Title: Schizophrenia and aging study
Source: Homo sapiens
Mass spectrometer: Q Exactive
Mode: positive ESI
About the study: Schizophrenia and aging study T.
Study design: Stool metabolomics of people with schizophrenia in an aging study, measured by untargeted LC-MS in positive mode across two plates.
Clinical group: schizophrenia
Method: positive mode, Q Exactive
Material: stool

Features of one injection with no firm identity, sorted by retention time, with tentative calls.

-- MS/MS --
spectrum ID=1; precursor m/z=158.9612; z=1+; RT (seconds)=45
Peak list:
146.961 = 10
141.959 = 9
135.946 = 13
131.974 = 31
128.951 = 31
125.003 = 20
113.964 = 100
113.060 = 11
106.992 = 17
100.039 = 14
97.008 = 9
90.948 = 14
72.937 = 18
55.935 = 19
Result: Likely inorganic or metal-containing ion. Estimated probability 0.80.

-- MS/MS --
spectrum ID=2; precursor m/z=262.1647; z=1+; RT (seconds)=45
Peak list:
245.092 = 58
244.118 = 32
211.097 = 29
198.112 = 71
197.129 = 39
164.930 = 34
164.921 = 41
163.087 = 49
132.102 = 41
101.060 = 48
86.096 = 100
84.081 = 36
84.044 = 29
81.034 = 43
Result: Tentative composition C12H24NO5+. Estimated probability 0.57.
Peak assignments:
m/z 81.034 C5H5O+
m/z 84.044 C4H6NO+
m/z 84.081 C5H10N+
m/z 86.096 C5H12N+
m/z 101.060 C5H9O2+
m/z 132.102 C6H14NO2+
m/z 198.112 C10H16NO3+

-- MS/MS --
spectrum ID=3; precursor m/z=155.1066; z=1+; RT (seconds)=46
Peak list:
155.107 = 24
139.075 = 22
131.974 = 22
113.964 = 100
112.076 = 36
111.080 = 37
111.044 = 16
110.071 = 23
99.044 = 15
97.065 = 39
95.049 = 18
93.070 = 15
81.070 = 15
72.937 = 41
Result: Ion C9H15O2+, likely [M+H]+ of C9H14O2; structure open.

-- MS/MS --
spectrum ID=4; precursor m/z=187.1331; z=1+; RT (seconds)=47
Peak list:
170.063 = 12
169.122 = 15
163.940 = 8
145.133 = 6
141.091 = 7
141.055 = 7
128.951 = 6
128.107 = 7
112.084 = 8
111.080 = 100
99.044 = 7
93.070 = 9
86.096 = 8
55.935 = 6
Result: Ion C10H19O3+, likely [M+H]+ of C10H18O3; structure open. Estimated probability 0.75.
Peak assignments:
m/z 93.070 C7H9+
m/z 99.044 C5H7O2+
m/z 111.080 C7H11O+
m/z 141.091 C8H13O2+
m/z 169.122 C10H17O2+

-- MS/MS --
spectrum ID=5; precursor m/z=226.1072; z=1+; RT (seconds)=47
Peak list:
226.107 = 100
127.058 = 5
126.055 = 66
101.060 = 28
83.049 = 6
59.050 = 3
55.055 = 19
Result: Tentative composition C11H16NO4+. Estimated probability 0.63.
Peak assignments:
m/z 55.055 C4H7+
m/z 59.050 C3H7O+
m/z 83.049 C5H7O+
m/z 101.060 C5H9O2+
m/z 126.055 C6H8NO2+
m/z 226.107 C11H16NO4+ (precursor)
Ranked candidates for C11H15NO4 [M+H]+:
5-(3-hydroxy-2-methyl-4-oxo-1-pyridinyl)pentanoic acid, Cc1c(O)c(=O)ccn1CCCCC(=O)O 35%
other 65%

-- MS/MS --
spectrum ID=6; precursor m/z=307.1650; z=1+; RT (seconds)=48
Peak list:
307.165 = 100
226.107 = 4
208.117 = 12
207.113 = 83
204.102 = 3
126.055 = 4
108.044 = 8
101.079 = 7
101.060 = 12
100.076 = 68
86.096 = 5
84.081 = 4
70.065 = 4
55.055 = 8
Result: Tentative composition C16H23N2O4+. Another ion of the same compound would help confirm this. Estimated probability 0.78.
Peak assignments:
m/z 55.055 C4H7+
m/z 70.065 C4H8N+
m/z 84.081 C5H10N+
m/z 86.096 C5H12N+
m/z 100.076 C5H10NO+
m/z 101.060 C5H9O2+
m/z 108.044 C6H6NO+
m/z 126.055 C6H8NO2+
m/z 204.102 C12H14NO2+
m/z 207.113 C11H15N2O2+
m/z 226.107 C11H16NO4+
m/z 307.165 C16H23N2O4+ (precursor)

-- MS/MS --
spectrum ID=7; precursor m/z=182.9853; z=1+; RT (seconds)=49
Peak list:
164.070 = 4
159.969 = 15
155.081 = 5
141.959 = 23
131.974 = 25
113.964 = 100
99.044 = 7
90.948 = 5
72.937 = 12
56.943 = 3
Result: Likely inorganic or metal-containing ion. Estimated probability 0.80.

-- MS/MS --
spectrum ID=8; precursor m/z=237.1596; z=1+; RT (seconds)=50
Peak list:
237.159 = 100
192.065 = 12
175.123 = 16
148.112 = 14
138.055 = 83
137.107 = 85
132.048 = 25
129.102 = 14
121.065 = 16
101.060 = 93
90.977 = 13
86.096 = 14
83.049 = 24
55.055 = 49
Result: Tentative composition C13H21N2O2+. Estimated probability 0.75.
Peak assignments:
m/z 55.055 C4H7+
m/z 83.049 C5H7O+
m/z 86.096 C5H12N+
m/z 101.060 C5H9O2+
m/z 121.065 C8H9O+
m/z 129.102 C6H13N2O+
m/z 137.107 C8H13N2+
m/z 138.055 C7H8NO2+
m/z 148.112 C10H14N+
m/z 175.123 C11H15N2+
m/z 237.159 C13H21N2O2+ (precursor)

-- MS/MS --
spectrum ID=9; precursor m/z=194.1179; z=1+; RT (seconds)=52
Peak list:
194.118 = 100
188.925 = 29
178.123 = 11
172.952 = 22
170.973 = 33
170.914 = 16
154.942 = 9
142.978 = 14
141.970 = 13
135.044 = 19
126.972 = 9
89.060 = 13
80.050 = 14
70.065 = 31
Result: Tentative composition C11H16NO2+. This scan alone may not settle the call.

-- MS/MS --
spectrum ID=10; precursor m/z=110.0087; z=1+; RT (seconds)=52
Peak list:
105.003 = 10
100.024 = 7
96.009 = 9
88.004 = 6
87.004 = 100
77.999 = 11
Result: Reads as magnesium adduct ion (MgC3H4NO2+). Estimated probability 0.94.

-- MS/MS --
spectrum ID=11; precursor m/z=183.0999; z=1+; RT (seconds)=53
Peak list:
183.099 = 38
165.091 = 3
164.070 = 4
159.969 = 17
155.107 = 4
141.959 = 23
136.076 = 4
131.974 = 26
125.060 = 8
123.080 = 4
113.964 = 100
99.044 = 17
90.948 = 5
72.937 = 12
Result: Likely inorganic or metal-containing ion. This scan alone may not settle the call. Estimated probability 0.68.

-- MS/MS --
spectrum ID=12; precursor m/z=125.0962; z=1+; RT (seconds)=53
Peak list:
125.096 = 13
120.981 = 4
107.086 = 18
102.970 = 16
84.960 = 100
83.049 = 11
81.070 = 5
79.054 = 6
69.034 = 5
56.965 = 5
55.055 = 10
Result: Ion C8H13O+, likely [M+H]+ of C8H12O; structure open. Some main peaks are unassigned, so the spectrum may be mixed.

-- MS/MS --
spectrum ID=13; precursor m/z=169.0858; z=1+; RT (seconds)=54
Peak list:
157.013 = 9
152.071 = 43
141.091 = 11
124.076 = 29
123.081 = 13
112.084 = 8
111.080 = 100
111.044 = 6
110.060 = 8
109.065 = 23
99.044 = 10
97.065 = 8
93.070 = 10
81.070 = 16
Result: Ion C9H13O3+, likely [M+H]+ of C9H12O3; structure open. Estimated probability 0.84.
Peak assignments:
m/z 81.070 C6H9+
m/z 93.070 C7H9+
m/z 97.065 C6H9O+
m/z 99.044 C5H7O2+
m/z 109.065 C7H9O+
m/z 111.044 C6H7O2+
m/z 111.080 C7H11O+
m/z 123.081 C8H11O+
m/z 141.091 C8H13O2+

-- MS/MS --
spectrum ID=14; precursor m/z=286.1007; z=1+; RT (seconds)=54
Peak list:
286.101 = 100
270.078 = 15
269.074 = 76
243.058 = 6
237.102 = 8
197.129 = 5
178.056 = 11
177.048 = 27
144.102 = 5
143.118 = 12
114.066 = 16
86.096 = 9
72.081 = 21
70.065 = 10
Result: Neutral losses: NH3 to 269.074. Formula candidates: C15H16N3OS+ (67% of fragment height). The first would be C15H15N3OS as [M+H]+. Assuming C15H16N3OS+: peaks explained: 269.074 C15H13N2OS+, 243.058 C13H11N2OS+, 237.102 C15H13N2O+, 177.048 C9H9N2S+, 114.066 C4H8N3O+, 72.081 C4H10N+, 70.065 C4H8N+.

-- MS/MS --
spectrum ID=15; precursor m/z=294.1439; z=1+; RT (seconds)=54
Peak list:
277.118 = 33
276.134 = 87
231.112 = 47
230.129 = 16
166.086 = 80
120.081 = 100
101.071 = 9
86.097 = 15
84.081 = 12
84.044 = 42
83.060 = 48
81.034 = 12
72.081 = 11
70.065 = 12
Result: [M+H]+ of C14H19N3O4; a weak lead is Gln-Phe, NC(=O)CCC(N)C(=O)NC(Cc1ccccc1)C(=O)O or something close to it. Class: Carboxylic acids and derivatives. Estimated probability 0.68.
Peak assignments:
m/z 70.065 C4H8N+
m/z 72.081 C4H10N+
m/z 81.034 C5H5O+
m/z 83.060 C4H7N2+
m/z 84.044 C4H6NO+
m/z 84.081 C5H10N+
m/z 86.097 C5H12N+
m/z 101.071 C4H9N2O+
m/z 120.081 C8H10N+
m/z 166.086 C9H12NO2+
m/z 230.129 C13H16N3O+
m/z 231.112 C13H15N2O2+
m/z 276.134 C14H18N3O3+
m/z 277.118 C14H17N2O4+
Ranked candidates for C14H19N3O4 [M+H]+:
Gln-Phe, NC(=O)CCC(N)C(=O)NC(Cc1ccccc1)C(=O)O 68%
other 32%

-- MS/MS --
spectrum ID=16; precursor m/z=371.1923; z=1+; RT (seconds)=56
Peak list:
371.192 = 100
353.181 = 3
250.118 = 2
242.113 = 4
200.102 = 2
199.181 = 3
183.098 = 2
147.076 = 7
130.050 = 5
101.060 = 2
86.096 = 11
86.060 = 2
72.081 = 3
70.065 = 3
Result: Tentative composition C16H27N4O6+. Estimated probability 0.84.
Peak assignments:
m/z 70.065 C4H8N+
m/z 72.081 C4H10N+
m/z 86.060 C4H8NO+
m/z 86.096 C5H12N+
m/z 101.060 C5H9O2+
m/z 130.050 C5H8NO3+
m/z 147.076 C5H11N2O3+
m/z 183.098 C5H15N2O5+
m/z 199.181 C11H23N2O+
m/z 200.102 C8H14N3O3+
m/z 242.113 C10H16N3O4+
m/z 250.118 C12H16N3O3+
m/z 353.181 C16H25N4O5+
m/z 371.192 C16H27N4O6+ (precursor)

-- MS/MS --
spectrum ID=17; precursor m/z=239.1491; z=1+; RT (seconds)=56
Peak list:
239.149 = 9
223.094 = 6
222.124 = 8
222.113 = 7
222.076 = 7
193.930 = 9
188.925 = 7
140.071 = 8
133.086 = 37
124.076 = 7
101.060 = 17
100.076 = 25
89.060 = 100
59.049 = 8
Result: [M+H]+ of C10H22O6; best candidate, uncertain: pentaethylene glycol, OCCOCCOCCOCCOCCO. This scan alone may not settle the call. Estimated probability 0.52.
Peak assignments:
m/z 59.049 C3H7O+
m/z 89.060 C4H9O2+
m/z 101.060 C5H9O2+
m/z 133.086 C6H13O3+
m/z 239.149 C10H23O6+ (precursor)
Ranked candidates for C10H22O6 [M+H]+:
pentaethylene glycol, OCCOCCOCCOCCOCCO 52%
other 48%

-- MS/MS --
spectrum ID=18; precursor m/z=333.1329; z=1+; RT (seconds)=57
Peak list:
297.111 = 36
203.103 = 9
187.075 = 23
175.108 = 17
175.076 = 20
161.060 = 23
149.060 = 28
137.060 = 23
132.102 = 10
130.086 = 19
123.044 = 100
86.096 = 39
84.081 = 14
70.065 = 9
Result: Neutral losses: 2 H2O to 297.111, C6H10O4 to 187.075. By mass alone: 137.060 C8H9O2+, 132.102 C6H14NO2+, 130.086 C6H12NO2+, 123.044 C7H7O2+, 86.096 C5H12N+, 84.081 C5H10N+, 70.065 C4H8N+.

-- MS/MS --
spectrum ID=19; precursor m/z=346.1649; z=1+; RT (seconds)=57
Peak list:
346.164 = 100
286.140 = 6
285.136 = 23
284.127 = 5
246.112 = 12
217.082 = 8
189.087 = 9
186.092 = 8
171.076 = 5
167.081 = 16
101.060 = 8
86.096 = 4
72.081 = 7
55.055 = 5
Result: By mass alone: 171.076 C7H11N2O3+, 167.081 C8H11N2O2+, 101.060 C5H9O2+, 86.096 C5H12N+, 72.081 C4H10N+, 55.055 C4H7+.

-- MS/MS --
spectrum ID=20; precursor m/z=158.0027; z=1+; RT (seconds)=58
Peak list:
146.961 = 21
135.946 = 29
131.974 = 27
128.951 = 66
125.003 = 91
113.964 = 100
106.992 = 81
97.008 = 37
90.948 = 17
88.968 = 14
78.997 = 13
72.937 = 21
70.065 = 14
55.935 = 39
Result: Likely inorganic or metal-containing ion. Estimated probability 0.80.

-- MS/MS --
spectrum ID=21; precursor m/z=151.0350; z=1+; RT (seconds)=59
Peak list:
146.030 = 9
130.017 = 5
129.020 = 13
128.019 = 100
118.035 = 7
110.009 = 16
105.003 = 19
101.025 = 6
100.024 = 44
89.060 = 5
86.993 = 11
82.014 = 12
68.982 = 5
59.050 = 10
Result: Reads as magnesium adduct ion (MgC5H7N2O2+). Estimated probability 0.79.

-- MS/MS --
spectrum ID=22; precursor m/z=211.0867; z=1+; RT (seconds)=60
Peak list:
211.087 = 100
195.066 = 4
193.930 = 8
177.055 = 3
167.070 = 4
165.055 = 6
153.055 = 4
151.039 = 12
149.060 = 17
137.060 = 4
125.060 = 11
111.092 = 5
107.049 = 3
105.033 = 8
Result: Tentative composition C13H11N2O+. The call may need more than this one scan.

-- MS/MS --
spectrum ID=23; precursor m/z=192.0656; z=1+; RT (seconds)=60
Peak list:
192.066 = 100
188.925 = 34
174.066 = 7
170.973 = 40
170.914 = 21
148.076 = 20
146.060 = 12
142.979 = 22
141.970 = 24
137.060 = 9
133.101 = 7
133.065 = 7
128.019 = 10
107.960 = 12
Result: Composition C10H10NO3+; not identified further. May be an in-source fragment. Some main peaks are unassigned, so the spectrum may be mixed.

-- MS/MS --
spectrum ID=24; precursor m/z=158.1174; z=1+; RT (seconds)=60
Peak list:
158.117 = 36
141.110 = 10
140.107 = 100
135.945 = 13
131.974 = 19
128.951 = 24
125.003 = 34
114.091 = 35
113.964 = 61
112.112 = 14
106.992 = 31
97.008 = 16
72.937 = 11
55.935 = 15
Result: Composition C8H16NO2+; not identified further. Some main peaks are unassigned, so the spectrum may be mixed.

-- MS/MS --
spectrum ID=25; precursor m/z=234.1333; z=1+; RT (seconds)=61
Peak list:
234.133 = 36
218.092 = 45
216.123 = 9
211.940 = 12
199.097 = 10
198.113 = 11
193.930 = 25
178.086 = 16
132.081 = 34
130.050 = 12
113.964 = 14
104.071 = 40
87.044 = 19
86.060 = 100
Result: [M+H]+ of C10H19NO5; a weak lead is Hopantenic acid, CC(C)(CO)C(O)C(=O)NCCCC(=O)O or something close to it. Estimated probability 0.62.
Peak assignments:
m/z 86.060 C4H8NO+
m/z 87.044 C4H7O2+
m/z 104.071 C4H10NO2+
m/z 130.050 C5H8NO3+
m/z 132.081 C9H10N+
m/z 198.113 C10H16NO3+
m/z 199.097 C10H15O4+
m/z 216.123 C10H18NO4+
m/z 234.133 C10H20NO5+ (precursor)
Ranked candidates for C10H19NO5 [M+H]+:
Hopantenic acid, CC(C)(CO)C(O)C(=O)NCCCC(=O)O 26%
other 74%

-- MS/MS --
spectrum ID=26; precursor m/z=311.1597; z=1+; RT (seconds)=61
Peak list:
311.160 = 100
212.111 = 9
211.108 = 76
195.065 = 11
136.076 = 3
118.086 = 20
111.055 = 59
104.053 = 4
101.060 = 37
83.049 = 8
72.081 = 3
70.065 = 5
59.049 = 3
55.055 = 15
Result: Tentative composition C15H23N2O5+. Another ion of the same compound would help confirm this. Estimated probability 0.67.
Peak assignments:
m/z 55.055 C4H7+
m/z 59.049 C3H7O+
m/z 70.065 C4H8N+
m/z 83.049 C5H7O+
m/z 101.060 C5H9O2+
m/z 111.055 C5H7N2O+
m/z 118.086 C5H12NO2+
m/z 195.065 C10H11O4+
m/z 211.108 C10H15N2O3+
m/z 311.160 C15H23N2O5+ (precursor)

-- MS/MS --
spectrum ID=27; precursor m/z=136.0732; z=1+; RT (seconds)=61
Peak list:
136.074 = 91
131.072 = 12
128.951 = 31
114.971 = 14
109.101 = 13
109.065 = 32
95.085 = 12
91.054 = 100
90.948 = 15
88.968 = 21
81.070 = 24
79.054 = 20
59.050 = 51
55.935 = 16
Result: Composition C6H11NNaO+; not identified further. Another ion of the same compound would help confirm this.

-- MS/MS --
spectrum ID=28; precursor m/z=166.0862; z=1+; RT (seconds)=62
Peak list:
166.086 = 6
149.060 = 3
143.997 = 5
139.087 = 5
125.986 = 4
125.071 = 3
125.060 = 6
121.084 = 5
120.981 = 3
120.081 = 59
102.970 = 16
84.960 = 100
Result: Composition C9H12NO2+; not identified further. Some main peaks are unassigned, so the spectrum may be mixed.

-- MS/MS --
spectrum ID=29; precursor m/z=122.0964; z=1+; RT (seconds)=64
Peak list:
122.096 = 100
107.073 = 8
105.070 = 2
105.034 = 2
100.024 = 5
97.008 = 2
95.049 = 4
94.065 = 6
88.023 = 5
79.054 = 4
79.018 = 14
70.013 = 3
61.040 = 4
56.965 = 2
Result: Tentative composition C8H12N+. This scan alone may not settle the call.
